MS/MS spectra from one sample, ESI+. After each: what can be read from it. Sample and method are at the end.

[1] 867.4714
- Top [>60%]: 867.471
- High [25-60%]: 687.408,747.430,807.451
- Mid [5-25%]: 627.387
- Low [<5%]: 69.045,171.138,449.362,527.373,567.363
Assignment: Best ion formula, uncertain: C43H72NaO16+. Confidence 0.58. Retention time: 8.3 min.
Fragment ions: 867.471 C43H72NaO16+ precursor | 807.451 C41H68NaO14+ (loss of C2H4O2) | 747.430 C39H64NaO12+

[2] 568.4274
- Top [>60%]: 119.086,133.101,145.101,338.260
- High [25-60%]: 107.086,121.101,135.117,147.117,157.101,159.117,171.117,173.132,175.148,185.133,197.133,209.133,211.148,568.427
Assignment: By mass alone: 159.117 C12H15+, 157.101 C12H13+, 147.117 C11H15+, 145.101 C11H13+, 135.117 C10H15+, 133.101 C10H13+, 121.101 C9H13+, 119.086 C9H11+, 107.086 C8H11+. Retention time: 8.2 min.

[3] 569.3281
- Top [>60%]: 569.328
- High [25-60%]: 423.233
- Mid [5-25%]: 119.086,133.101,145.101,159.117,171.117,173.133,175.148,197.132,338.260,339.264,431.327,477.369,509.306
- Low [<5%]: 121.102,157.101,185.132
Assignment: By mass alone: 159.117 C12H15+, 157.101 C12H13+, 145.101 C11H13+, 133.101 C10H13+, 121.102 C9H13+, 119.086 C9H11+. Retention time: 8.2 min.

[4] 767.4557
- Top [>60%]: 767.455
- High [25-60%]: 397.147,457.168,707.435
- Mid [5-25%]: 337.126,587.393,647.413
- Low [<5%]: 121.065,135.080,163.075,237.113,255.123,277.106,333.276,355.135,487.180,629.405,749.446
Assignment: Likely formula C39H68O13 ([M+Na]+, ion C39H68NaO13+). Retention time: 8.3 min.

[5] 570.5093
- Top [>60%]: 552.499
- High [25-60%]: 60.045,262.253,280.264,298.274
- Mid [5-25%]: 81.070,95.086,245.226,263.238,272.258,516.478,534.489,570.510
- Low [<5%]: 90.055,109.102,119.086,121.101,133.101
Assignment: Likely formula C34H67NO5 ([M+H]+, ion C34H68NO5+). Confidence 1.00. Retention time: 8.4 min.
Fragment ions: 570.510 C34H68NO5+ precursor | 552.499 C34H66NO4+ (loss of H2O) | 534.489 C34H64NO3+ (loss of 2 H2O) | 298.274 C18H36NO2+ | 280.264 C18H34NO+ | 263.238 C18H31O+ | 262.253 C18H32N+ | 245.226 C18H29+ | 133.101 C10H13+ | 121.101 C9H13+ | 119.086 C9H11+ | 109.102 C8H13+ | 95.086 C7H11+ | 90.055 C3H8NO2+ | 81.070 C6H9+ | 60.045 C2H6NO+

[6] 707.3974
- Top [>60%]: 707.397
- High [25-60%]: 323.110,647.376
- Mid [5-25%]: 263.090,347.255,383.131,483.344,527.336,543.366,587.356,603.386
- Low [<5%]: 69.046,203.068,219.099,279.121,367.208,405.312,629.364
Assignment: Best ion formula, uncertain: C36H60NaO12+. A better scan would help confirm this. Retention time: 8.3 min.

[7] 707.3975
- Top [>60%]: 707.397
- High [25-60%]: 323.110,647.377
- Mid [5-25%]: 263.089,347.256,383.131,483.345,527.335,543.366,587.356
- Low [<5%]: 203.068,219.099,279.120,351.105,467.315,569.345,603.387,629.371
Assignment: Likely formula C36H60O12 ([M+Na]+, ion C36H60NaO12+). A better scan would help confirm this. Confidence 0.79. Retention time: 8.3 min.
Fragment ions: 707.397 C36H60NaO12+ precursor | 647.377 C34H56NaO10+ (loss of C2H4O2) | 603.387 C33H56NaO8+ | 587.356 C32H52NaO8+ | 543.366 C31H52NaO6+ | 527.335 C30H48NaO6+ | 483.345 C29H48NaO4+ | 467.315 C28H44NaO4+ | 347.256 C20H36NaO3+ | 263.089 C12H16NaO5+ | 219.099 C11H16NaO3+ | 203.068 C10H12NaO3+

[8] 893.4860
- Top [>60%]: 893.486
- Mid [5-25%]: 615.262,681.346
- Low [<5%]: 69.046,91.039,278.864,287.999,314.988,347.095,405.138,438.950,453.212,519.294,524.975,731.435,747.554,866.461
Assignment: Best ion formula, uncertain: C45H74NaO16+. A better scan would help confirm this. Retention time: 8.3 min.

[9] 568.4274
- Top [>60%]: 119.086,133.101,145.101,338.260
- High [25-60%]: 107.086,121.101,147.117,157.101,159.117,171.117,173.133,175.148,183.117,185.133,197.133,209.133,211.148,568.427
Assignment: By mass alone: 173.133 C13H17+, 157.101 C12H13+, 147.117 C11H15+, 145.101 C11H13+, 133.101 C10H13+, 121.101 C9H13+, 119.086 C9H11+, 107.086 C8H11+. Retention time: 8.2 min.

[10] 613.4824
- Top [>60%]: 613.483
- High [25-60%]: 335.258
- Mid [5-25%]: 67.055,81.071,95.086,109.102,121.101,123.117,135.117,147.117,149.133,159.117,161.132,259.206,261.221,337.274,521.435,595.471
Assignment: Composition C39H65O5+; not identified further. Likely class: Glycerolipids. Confidence 1.00. Retention time: 8.3 min.
Fragment ions: 613.483 C39H65O5+ precursor | 337.274 C21H37O3+ | 261.221 C18H29O+ | 259.206 C18H27O+ | 161.132 C12H17+ | 159.117 C12H15+ | 149.133 C11H17+ | 147.117 C11H15+ | 135.117 C10H15+ | 123.117 C9H15+ | 121.101 C9H13+ | 109.102 C8H13+ | 95.086 C7H11+ | 81.071 C6H9+ | 67.055 C5H7+

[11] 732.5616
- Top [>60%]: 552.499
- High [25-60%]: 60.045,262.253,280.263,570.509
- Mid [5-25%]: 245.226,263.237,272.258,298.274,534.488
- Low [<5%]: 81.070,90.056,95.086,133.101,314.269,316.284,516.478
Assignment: Composition C40H78NO10+; not identified further. Retention time: 8.3 min.

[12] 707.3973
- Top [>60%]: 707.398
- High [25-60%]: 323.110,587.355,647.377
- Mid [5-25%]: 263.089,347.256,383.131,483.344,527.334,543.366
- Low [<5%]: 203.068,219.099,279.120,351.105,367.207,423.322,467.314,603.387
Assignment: Likely formula C36H60O12 ([M+Na]+, ion C36H60NaO12+). A better scan would help confirm this. Confidence 0.78. Retention time: 8.3 min.
Fragment ions: 707.398 C36H60NaO12+ precursor | 647.377 C34H56NaO10+ (loss of C2H4O2) | 543.366 C31H52NaO6+ | 467.314 C28H44NaO4+ | 383.131 C16H24NaO9+ | 367.207 C27H27O+ | 351.105 C15H20NaO8+ | 347.256 C20H36NaO3+ | 323.110 C14H20NaO7+ | 263.089 C12H16NaO5+ | 219.099 C11H16NaO3+ | 203.068 C10H12NaO3+

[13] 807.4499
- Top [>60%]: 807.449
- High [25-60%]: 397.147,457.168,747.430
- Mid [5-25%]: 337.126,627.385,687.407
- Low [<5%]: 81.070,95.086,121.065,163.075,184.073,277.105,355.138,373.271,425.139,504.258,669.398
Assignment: Best ion formula, uncertain: C41H68NaO14+. Retention time: 8.2 min.

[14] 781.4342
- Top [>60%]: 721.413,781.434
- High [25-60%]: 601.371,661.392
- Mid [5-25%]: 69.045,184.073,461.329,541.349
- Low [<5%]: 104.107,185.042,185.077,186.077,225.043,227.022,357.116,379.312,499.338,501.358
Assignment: Best ion formula, uncertain: C39H66NaO14+. This ion alone may not settle the call. Retention time: 8.2 min.

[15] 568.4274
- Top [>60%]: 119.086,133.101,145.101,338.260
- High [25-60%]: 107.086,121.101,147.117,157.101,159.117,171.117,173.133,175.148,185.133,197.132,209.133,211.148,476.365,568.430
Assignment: By mass alone: 173.133 C13H17+, 171.117 C13H15+, 159.117 C12H15+, 157.101 C12H13+, 147.117 C11H15+, 145.101 C11H13+, 133.101 C10H13+, 121.101 C9H13+, 119.086 C9H11+, 107.086 C8H11+. Ranked ion formulas (unconfirmed): C38H54N3O+, score 0.20. Retention time: 8.3 min.

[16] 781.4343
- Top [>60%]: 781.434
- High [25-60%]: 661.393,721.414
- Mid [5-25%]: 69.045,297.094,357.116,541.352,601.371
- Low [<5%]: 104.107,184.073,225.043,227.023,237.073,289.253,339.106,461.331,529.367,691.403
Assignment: Neutral losses: C2H4O2 to 721.414, C6H12O6 to 601.371. Retention time: 8.2 min.

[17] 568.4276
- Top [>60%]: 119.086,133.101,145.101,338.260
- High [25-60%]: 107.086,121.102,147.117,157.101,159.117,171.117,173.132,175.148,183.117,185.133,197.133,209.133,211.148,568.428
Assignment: By mass alone: 171.117 C13H15+, 159.117 C12H15+, 147.117 C11H15+, 145.101 C11H13+, 133.101 C10H13+, 121.102 C9H13+, 119.086 C9H11+, 107.086 C8H11+. Retention time: 8.2 min.

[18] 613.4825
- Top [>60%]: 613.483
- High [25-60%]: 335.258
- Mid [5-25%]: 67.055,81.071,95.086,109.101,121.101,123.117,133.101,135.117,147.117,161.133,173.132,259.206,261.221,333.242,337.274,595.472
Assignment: Composition C39H65O5+; not identified further. Likely class: Glycerolipids. Confidence 1.00. Retention time: 8.3 min.
Fragment ions: 613.483 C39H65O5+ precursor | 337.274 C21H37O3+ | 261.221 C18H29O+ | 259.206 C18H27O+ | 173.132 C13H17+ | 161.133 C12H17+ | 147.117 C11H15+ | 135.117 C10H15+ | 133.101 C10H13+ | 123.117 C9H15+ | 121.101 C9H13+ | 109.101 C8H13+ | 95.086 C7H11+ | 81.071 C6H9+ | 67.055 C5H7+

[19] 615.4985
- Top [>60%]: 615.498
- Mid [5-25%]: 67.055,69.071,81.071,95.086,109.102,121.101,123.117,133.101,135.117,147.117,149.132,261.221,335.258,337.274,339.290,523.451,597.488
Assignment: Composition C39H67O5+; not identified further. Likely class: Glycerolipids. Confidence 0.99. Retention time: 8.2 min.
Fragment ions: 615.498 C39H67O5+ precursor | 597.488 C39H65O4+ (loss of H2O) | 339.290 C21H39O3+ | 261.221 C18H29O+ | 149.132 C11H17+ | 147.117 C11H15+ | 135.117 C10H15+ | 133.101 C10H13+ | 123.117 C9H15+ | 121.101 C9H13+ | 109.102 C8H13+ | 95.086 C7H11+ | 81.071 C6H9+ | 69.071 C5H9+ | 67.055 C5H7+

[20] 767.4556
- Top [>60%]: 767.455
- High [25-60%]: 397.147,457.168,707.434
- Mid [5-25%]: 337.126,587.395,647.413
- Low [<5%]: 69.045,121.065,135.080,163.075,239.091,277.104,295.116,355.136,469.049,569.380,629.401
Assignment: Likely formula C39H68O13 ([M+Na]+, ion C39H68NaO13+). Retention time: 8.3 min.

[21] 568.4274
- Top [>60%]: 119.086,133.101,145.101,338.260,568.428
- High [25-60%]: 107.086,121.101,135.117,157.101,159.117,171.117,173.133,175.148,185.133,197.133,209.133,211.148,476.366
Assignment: By mass alone: 173.133 C13H17+, 171.117 C13H15+, 157.101 C12H13+, 145.101 C11H13+, 135.117 C10H15+, 133.101 C10H13+, 121.101 C9H13+, 119.086 C9H11+, 107.086 C8H11+. Ranked ion formulas (unconfirmed): C38H54N3O+, score 0.16. Retention time: 8.3 min.

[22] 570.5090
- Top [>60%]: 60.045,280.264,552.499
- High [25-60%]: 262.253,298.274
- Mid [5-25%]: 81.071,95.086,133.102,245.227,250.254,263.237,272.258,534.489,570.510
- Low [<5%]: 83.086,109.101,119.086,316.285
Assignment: Likely formula C34H67NO5 ([M+H]+, ion C34H68NO5+). Confidence 1.00. Retention time: 8.4 min.
Fragment ions: 570.510 C34H68NO5+ precursor | 552.499 C34H66NO4+ (loss of H2O) | 534.489 C34H64NO3+ (loss of 2 H2O) | 316.285 C18H38NO3+ | 298.274 C18H36NO2+ | 280.264 C18H34NO+ | 272.258 C16H34NO2+ | 262.253 C18H32N+ | 250.254 C17H32N+ | 245.227 C18H29+ | 133.102 C10H13+ | 119.086 C9H11+ | 109.101 C8H13+ | 95.086 C7H11+ | 83.086 C6H11+ | 81.071 C6H9+ | 60.045 C2H6NO+

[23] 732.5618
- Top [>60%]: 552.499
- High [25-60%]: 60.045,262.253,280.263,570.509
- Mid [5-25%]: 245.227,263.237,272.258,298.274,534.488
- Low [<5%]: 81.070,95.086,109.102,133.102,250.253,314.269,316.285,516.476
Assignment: Composition C40H78NO10+; not identified further. Retention time: 8.3 min.

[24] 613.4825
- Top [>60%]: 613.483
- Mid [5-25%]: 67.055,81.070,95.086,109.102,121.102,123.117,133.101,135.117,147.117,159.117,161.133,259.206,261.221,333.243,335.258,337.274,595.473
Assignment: Composition C39H65O5+; not identified further. Likely class: Glycerolipids. Confidence 1.00. Retention time: 8.3 min.
Fragment ions: 613.483 C39H65O5+ precursor | 595.473 C39H63O4+ (loss of H2O) | 333.243 C21H33O3+ | 261.221 C18H29O+ | 259.206 C18H27O+ | 161.133 C12H17+ | 159.117 C12H15+ | 147.117 C11H15+ | 135.117 C10H15+ | 133.101 C10H13+ | 123.117 C9H15+ | 121.102 C9H13+ | 109.102 C8H13+ | 95.086 C7H11+ | 81.070 C6H9+ | 67.055 C5H7+

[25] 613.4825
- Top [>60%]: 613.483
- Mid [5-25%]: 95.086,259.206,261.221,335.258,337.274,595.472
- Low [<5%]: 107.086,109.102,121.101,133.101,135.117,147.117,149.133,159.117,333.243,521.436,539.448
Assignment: Composition C39H65O5+; not identified further. Likely class: Glycerolipids. Confidence 1.00. Retention time: 8.3 min.
Fragment ions: 613.483 C39H65O5+ precursor | 539.448 C36H59O3+ (loss of C3H6O2) | 521.436 C36H57O2+ (loss of C3H8O3) | 337.274 C21H37O3+ | 333.243 C21H33O3+ | 261.221 C18H29O+ | 259.206 C18H27O+ | 159.117 C12H15+ | 149.133 C11H17+ | 147.117 C11H15+ | 135.117 C10H15+ | 133.101 C10H13+ | 121.101 C9H13+ | 109.102 C8H13+ | 107.086 C8H11+ | 95.086 C7H11+

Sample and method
Species: Betula papyrifera
MS platform: Orbitrap Fusion
Study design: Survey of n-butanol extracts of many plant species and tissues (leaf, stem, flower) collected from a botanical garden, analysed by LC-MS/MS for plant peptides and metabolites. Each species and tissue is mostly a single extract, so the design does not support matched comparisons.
Material: leaf
Setting: botanical garden, adult live plants
Dataset: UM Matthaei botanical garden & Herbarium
